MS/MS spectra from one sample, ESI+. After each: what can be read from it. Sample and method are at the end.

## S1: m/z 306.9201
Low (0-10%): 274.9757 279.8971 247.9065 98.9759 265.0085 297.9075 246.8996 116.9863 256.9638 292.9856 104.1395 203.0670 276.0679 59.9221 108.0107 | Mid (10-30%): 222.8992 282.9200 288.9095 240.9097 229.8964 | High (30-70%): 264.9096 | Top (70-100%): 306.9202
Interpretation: Reads as inorganic or metal-containing ion. Eluted at 2.3 min.

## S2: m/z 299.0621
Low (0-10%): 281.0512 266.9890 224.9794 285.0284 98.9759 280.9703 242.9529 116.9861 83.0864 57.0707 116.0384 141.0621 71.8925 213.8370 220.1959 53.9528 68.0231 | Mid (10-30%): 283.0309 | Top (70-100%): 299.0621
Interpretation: Neutral losses: H2O to 281.0512. Low-mass fragments fit 83.0864 C6H11+, 57.0707 C4H9+. Formula: undetermined. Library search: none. Eluted at 2.4 min.

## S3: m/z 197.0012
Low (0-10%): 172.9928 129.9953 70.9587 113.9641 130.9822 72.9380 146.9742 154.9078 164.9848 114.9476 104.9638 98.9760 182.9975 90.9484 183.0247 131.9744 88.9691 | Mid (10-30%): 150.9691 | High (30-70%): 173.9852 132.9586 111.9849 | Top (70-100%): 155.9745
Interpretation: Reads as inorganic or metal-containing ion. Eluted at 2.4 min.

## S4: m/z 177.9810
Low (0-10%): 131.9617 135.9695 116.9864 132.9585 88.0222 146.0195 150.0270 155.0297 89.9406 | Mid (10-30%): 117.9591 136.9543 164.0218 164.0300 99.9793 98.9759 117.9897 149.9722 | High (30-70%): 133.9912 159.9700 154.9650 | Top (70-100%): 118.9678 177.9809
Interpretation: Reads as inorganic or metal-containing ion. Eluted at 2.4 min.

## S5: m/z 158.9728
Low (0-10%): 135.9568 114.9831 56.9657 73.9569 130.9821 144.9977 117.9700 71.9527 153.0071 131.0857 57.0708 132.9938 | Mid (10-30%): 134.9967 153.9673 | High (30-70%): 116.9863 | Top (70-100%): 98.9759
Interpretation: Reads as inorganic or metal-containing ion. Eluted at 2.4 min.

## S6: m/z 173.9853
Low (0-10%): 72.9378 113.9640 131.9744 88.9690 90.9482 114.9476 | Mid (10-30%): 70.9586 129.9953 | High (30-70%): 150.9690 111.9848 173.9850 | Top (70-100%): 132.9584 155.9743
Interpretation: Reads as inorganic or metal-containing ion. Eluted at 2.4 min.

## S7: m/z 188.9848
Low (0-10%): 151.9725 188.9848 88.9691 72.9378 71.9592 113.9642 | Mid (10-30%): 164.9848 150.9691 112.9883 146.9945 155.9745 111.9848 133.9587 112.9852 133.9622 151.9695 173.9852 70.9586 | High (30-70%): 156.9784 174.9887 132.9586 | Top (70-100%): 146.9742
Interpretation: Reads as inorganic or metal-containing ion. Eluted at 2.3 min.

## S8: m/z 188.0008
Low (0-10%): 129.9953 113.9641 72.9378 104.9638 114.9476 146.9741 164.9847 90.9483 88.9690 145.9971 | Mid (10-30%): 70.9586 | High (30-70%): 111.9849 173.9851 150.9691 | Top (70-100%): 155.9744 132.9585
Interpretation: Reads as inorganic or metal-containing ion. Eluted at 2.4 min.

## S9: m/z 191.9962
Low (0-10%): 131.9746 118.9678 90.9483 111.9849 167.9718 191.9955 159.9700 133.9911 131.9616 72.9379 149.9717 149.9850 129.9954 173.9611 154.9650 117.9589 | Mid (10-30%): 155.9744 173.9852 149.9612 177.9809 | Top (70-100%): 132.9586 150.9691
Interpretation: Reads as inorganic or metal-containing ion. Eluted at 2.3 min.

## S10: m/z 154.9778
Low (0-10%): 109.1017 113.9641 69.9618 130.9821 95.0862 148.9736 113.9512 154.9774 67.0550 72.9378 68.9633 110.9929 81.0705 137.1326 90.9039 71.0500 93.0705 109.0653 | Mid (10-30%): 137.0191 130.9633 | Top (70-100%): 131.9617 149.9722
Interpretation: Formula: undetermined. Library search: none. Eluted at 2.3 min.

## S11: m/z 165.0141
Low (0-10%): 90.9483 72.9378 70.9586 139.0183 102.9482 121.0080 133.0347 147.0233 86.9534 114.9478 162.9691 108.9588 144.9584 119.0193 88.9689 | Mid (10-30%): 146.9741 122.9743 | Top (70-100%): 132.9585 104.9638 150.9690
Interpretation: Reads as inorganic or metal-containing ion. Eluted at 2.4 min.

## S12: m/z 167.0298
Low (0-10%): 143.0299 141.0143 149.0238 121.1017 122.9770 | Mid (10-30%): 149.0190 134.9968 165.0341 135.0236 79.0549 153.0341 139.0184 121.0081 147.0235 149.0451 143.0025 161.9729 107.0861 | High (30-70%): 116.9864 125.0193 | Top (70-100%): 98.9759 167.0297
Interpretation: Neutral losses: H2O to 149.0190, HF to 147.0235, C2H2O to 125.0193. Low-mass fragments fit 79.0549 C6H7+. Formula: undetermined. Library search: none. Eluted at 2.3 min.

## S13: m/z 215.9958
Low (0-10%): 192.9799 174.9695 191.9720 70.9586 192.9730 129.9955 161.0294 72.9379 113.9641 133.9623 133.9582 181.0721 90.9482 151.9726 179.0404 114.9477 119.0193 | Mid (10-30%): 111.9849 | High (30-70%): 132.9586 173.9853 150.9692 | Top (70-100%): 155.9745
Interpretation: Reads as inorganic or metal-containing ion. Eluted at 2.4 min.

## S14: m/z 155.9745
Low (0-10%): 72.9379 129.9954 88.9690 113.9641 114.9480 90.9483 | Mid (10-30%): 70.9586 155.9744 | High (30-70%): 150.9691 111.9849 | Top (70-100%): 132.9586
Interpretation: Reads as inorganic or metal-containing ion. Eluted at 2.4 min.

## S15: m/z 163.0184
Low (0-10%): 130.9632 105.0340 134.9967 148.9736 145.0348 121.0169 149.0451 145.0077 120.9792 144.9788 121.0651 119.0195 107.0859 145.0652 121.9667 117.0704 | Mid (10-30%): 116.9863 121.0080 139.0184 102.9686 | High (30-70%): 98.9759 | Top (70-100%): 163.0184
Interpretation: Reads as calcium adduct ion (CaC6H7N2O+). Eluted at 2.4 min.

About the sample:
MS platform: Q Exactive
Run type: blank
Title: Tiny Earth JGI strains Batch 1
Tags: Tiny Earth, JGI, Antibiotic Discovery
Accession: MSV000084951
